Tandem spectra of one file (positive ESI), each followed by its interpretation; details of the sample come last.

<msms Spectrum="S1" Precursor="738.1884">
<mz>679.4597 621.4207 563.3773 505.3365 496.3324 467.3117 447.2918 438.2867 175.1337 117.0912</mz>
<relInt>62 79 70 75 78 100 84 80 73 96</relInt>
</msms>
No formula scored well. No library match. tR 604 s.

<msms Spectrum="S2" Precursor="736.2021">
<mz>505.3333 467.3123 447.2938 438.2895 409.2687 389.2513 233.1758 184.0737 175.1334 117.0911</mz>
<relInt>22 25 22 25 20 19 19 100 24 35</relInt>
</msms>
No formula scored well. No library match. tR 606 s.

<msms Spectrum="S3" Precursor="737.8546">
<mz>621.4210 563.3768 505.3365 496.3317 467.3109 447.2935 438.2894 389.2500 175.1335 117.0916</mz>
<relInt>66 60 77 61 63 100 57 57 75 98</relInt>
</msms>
No formula scored well. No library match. tR 607 s.

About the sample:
Source given for the study: food metagenome
Mass spectrometer: maXis
Study design: Untargeted LC-MS/MS metabolomics of simple and complex foods extracted in ethanol, part of a global food survey (plate 1). Samples were run at different dilutions alongside solvent blanks and standard mixes.
Preparation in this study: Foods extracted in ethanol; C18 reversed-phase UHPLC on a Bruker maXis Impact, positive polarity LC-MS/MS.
This injection: dose: 1x dilution; material: food; extract: ethanol; method: C18 RP-UHPLC, positive mode, maXis Impact
Dataset: FOOD Project - Plate 1
Repository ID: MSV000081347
